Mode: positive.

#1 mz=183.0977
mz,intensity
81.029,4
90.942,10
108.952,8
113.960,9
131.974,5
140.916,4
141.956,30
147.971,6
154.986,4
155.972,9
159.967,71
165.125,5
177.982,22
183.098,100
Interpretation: Likely inorganic or metal-containing ion. (p = 0.80). Retention time: 86 s.

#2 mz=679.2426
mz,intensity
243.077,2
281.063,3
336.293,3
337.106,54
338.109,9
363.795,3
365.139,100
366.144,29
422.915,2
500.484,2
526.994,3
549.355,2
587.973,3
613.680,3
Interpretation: Candidate ion formulas, none certain: C29H43O18+, score 0.44. Retention time: 109 s.

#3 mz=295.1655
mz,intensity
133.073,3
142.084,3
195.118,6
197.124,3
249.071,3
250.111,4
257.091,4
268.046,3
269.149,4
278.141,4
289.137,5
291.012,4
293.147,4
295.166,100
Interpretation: The ion is C15H23N2O4+. This scan alone may not settle the call. Retention time: 133 s.

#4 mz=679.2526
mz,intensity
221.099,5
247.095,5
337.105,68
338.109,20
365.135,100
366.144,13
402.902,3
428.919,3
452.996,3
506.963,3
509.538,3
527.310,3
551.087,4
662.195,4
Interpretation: Candidate ion formulas, none certain: C33H43O15+, score 0.08. Retention time: 108 s.

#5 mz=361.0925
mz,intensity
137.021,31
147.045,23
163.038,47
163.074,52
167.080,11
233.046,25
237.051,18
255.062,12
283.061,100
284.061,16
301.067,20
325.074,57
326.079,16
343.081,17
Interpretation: Ion formula probably C18H17O8+. (p = 0.76). Retention time: 134 s.
Annotated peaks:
- m/z 343.081 C18H15O7+ (H2O lost)
- m/z 301.067 C16H13O6+ (C2H4O2 lost)
- m/z 283.061 C16H11O5+ (C2H6O3 lost)
- m/z 255.062 C15H11O4+
- m/z 237.051 C15H9O3+
- m/z 233.046 C12H9O5+
- m/z 163.074 C10H11O2+
- m/z 163.038 C9H7O3+
- m/z 147.045 C9H7O2+

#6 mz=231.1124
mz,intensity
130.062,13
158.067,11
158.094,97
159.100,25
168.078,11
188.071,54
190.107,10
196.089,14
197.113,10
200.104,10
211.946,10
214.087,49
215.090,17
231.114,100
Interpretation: C13H15N2O2+; most likely C13H14N2O2 as [M+H]+. No structure assigned. Retention time: 131 s.

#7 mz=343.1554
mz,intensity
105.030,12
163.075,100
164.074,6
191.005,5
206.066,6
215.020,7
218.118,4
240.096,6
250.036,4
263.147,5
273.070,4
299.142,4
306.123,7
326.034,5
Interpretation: Tentatively Di(propylene glycol) dibenzoate, CC(COCC(C)OC(=O)c1ccccc1)OC(=O)c1ccccc1 (C20H22O5, [M+H]+). (p = 0.61). Retention time: 33 s.
Possible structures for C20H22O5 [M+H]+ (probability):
- Di(propylene glycol) dibenzoate, CC(COCC(C)OC(=O)c1ccccc1)OC(=O)c1ccccc1: 0.61
- 2-(2-benzoyloxypropoxy)propyl benzoate, CC(COC(=O)c1ccccc1)OCC(C)OC(=O)c1ccccc1: 0.04
- none of these: 0.35
Annotated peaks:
- m/z 163.075 C10H11O2+

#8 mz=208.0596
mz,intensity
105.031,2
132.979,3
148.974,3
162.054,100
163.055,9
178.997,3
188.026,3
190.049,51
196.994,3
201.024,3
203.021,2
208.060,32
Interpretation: C10H10NO4+; most likely C10H9NO4 as [M+H]+. No structure assigned. This scan alone may not settle the call. (p = 0.92). Retention time: 128 s.
Annotated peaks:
- m/z 208.060 C10H10NO4+ (precursor)
- m/z 190.049 C10H8NO3+ (H2O lost)
- m/z 162.054 C9H8NO2+ (CH2O2 lost)

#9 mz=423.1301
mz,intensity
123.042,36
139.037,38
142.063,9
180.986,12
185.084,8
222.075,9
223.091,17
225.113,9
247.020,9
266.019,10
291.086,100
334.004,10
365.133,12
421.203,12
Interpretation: [M+H]+ of C20H22O10; a weak lead is Oc1ccc(C2Oc3cc(OC4OCC(O)C(O)C4O)cc(O)c3CC2O)cc1O or something close to it. Likely class: Flavonoids. (p = 0.58). Retention time: 127 s.
Possible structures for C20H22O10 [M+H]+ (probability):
- Oc1ccc(C2Oc3cc(OC4OCC(O)C(O)C4O)cc(O)c3CC2O)cc1O: 0.21
- OCC1OC(Oc2cc(O)c3c(c2)OC(c2ccc(O)c(O)c2)C(O)C3)C(O)C1O: 0.10
- none of these: 0.69
Annotated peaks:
- m/z 291.086 C15H15O6+
- m/z 247.020 C12H7O6+
- m/z 225.113 C12H17O4+
- m/z 139.037 C7H7O3+
- m/z 123.042 C7H7O2+

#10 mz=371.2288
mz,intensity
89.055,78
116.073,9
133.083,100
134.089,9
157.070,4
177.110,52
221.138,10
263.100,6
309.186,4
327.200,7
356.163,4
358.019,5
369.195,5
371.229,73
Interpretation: The ion is C16H35O9+. This scan alone may not settle the call. Some main peaks are unassigned, so the spectrum may be mixed. Retention time: 143 s.

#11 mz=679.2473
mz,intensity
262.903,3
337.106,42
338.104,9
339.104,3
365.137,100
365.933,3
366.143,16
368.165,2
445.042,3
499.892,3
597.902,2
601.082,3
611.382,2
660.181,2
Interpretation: Candidate ion formulas, none certain: C29H43O18+, score 0.18. Retention time: 39 s.

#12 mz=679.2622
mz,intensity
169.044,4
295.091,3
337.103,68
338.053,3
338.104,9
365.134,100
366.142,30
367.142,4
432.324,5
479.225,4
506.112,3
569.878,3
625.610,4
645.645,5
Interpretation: Candidate ion formulas, none certain: C27H43N4O16+, score 0.11. Retention time: 115 s.

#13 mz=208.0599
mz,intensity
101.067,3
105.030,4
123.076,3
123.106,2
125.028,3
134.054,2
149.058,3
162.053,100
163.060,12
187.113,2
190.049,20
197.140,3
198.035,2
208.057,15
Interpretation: C10H10NO4+; most likely C10H9NO4 as [M+H]+. No structure assigned. This scan alone may not settle the call. (p = 0.92). Retention time: 126 s.
Annotated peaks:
- m/z 190.049 C10H8NO3+ (H2O lost)
- m/z 162.053 C9H8NO2+ (CH2O2 lost)

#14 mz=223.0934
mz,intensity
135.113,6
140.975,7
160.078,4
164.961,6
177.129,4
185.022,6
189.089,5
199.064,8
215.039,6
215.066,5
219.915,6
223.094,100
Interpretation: Ion formula probably C10H16NaO4+. This scan alone may not settle the call. Retention time: 128 s.

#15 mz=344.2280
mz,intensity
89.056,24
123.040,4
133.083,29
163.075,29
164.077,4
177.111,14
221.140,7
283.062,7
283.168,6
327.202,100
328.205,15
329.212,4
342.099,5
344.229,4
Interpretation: [M+NH4]+ of C14H30O8: heptaethylene glycol, OCCOCCOCCOCCOCCOCCOCCO. This scan alone may not settle the call. (p = 0.90). Retention time: 138 s.
Possible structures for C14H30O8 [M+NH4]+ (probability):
- heptaethylene glycol, OCCOCCOCCOCCOCCOCCOCCO: 0.90
- none of these: 0.10
Annotated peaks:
- m/z 344.229 C14H34NO8+ (precursor)
- m/z 327.202 C14H31O8+ (NH3 lost)
- m/z 177.111 C8H17O4+ (*CCOCCOCCOCCO)
- m/z 163.075 C10H11O2+

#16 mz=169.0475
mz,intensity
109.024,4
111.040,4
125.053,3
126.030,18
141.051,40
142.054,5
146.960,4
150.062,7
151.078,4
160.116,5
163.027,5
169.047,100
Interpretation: Ion formula probably C8H9O4+. This scan alone may not settle the call. Retention time: 131 s.

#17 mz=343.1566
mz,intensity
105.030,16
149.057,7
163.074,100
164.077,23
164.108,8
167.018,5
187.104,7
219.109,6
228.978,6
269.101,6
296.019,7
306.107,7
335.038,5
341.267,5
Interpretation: Tentatively Di(propylene glycol) dibenzoate, CC(COCC(C)OC(=O)c1ccccc1)OC(=O)c1ccccc1 (C20H22O5, [M+H]+). (p = 0.51). Retention time: 46 s.
Possible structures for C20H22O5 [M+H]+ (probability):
- Di(propylene glycol) dibenzoate, CC(COCC(C)OC(=O)c1ccccc1)OC(=O)c1ccccc1: 0.51
- none of these: 0.49
Annotated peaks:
- m/z 163.074 C10H11O2+
- m/z 149.057 C9H9O2+

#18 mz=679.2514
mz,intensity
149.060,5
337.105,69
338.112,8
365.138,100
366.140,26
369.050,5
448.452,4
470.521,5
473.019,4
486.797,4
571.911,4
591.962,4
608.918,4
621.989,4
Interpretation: Ion formula probably C35H35N8O5S+. This scan alone may not settle the call. (p = 0.53). Retention time: 92 s.
Possible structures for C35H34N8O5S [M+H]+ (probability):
- [C-]#[N+]C(=Cc1cc2c(s1)-c1ccc(N(C)CCOC(=O)NCc3ccc(COc4nc(N)nc5nc[nH]c45)cc3)cc1C2(C)C)C(=O)OC: 0.07
- COC(=O)C(C#N)=Cc1cc2c(s1)-c1ccc(N(C)CCOC(=O)NCc3ccc(COc4nc(N)nc5nc[nH]c45)cc3)cc1C2(C)C: 0.03
- none of these: 0.90

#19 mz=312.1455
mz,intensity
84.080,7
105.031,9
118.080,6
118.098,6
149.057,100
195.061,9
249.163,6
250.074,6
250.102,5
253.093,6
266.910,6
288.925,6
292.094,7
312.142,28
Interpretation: Low-mass fragments fit 118.098 C4H12N3O+, 84.080 C5H10N+. Retention time: 114 s.

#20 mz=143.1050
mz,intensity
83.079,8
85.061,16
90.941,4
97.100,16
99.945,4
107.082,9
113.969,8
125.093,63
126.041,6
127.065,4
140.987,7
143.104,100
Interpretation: Mass differences fit H2O to 125.093, CH2O2 to 97.100. Low-mass fragments fit 97.100 C7H13+. Retention time: 90 s.

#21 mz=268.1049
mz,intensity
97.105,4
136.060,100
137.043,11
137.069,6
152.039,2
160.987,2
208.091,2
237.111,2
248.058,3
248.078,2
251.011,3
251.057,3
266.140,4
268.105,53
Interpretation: [M+H]+ of C10H13N5O4, probably Adenosine, Nc1ncnc2c1ncn2C1OC(CO)C(O)C1O. This scan alone may not settle the call. (p = 0.76). Retention time: 23 s.
Possible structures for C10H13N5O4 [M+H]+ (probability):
- Adenosine, Nc1ncnc2c1ncn2C1OC(CO)C(O)C1O: 0.76
- none of these: 0.24
Annotated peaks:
- m/z 268.105 C10H14N5O4+ (precursor)
- m/z 137.069 C7H9N2O+

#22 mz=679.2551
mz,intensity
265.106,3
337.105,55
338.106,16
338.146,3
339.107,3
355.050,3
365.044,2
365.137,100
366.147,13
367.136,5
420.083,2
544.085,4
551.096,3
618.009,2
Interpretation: Candidate ion formulas, none certain: C40H39O10+, score 0.27. Retention time: 31 s.

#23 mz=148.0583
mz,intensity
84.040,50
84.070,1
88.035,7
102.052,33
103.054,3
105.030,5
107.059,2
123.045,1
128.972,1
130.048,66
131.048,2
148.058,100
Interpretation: The ion is C3H11NNaO4+. Another ion of the same compound would help confirm this. Retention time: 17 s.

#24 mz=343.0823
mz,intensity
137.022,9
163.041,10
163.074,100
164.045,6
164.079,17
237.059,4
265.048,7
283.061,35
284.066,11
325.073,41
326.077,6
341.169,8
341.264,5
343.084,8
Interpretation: Ion formula probably C18H15O7+. This scan alone may not settle the call. (p = 0.79). Retention time: 134 s.
Annotated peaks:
- m/z 283.061 C16H11O5+ (C2H4O2 lost)
- m/z 265.048 C16H9O4+ (C2H6O3 lost)
- m/z 163.074 C10H11O2+
- m/z 137.022 C7H5O3+

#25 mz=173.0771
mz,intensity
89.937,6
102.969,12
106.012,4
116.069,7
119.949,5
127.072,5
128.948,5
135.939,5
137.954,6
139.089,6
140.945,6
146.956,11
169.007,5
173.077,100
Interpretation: Ion formula probably C6H14NaO4+. Another ion of the same compound would help confirm this. Retention time: 29 s.

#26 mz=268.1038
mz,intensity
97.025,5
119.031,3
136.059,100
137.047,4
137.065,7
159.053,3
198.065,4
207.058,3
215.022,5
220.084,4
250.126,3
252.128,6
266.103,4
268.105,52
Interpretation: C10H14N5O4+; most likely C10H13N5O4 as [M+H]+. No structure assigned. This scan alone may not settle the call. (p = 0.85). Retention time: 22 s.
Possible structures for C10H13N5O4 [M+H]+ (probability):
- Adenosine, Nc1ncnc2c1ncn2C1OC(CO)C(O)C1O: 0.11
- none of these: 0.89
Annotated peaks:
- m/z 268.105 C10H14N5O4+ (precursor)
- m/z 136.059 C4H10NO4+

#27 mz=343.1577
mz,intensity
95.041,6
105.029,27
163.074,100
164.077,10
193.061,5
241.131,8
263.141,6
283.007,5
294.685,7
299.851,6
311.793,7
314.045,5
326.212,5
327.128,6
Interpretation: Tentatively Di(propylene glycol) dibenzoate, CC(COCC(C)OC(=O)c1ccccc1)OC(=O)c1ccccc1 (C20H22O5, [M+H]+). Likely class: Benzene and substituted derivatives. This scan alone may not settle the call. (p = 0.54). Retention time: 42 s.
Possible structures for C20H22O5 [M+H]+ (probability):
- Di(propylene glycol) dibenzoate, CC(COCC(C)OC(=O)c1ccccc1)OC(=O)c1ccccc1: 0.54
- 2-(2-benzoyloxypropoxy)propyl benzoate, CC(COC(=O)c1ccccc1)OCC(C)OC(=O)c1ccccc1: 0.09
- 3-(3-benzoyloxypropoxy)propyl benzoate, O=C(OCCCOCCCOC(=O)c1ccccc1)c1ccccc1: 0.08
- 2-(1-benzoyloxypropan-2-yloxy)propyl benzoate, CC(COC(=O)c1ccccc1)OC(C)COC(=O)c1ccccc1: 0.07
- none of these: 0.22
Annotated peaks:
- m/z 263.141 C19H19O+ (CH4O4 lost)
- m/z 163.074 C10H11O2+

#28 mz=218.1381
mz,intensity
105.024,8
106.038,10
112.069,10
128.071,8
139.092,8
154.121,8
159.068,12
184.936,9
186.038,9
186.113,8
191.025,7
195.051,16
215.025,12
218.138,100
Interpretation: The ion is C10H20NO4+. This scan alone may not settle the call. Retention time: 30 s.

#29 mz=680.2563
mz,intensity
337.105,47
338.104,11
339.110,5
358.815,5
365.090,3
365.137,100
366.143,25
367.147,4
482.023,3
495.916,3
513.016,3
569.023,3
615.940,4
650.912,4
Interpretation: Candidate ion formulas, none certain: C32H42NO15+, score 0.11. Retention time: 97 s.

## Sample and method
Organism: Homo sapiens
Instrument: maXis
Data set: DrugMetabolism
Accession: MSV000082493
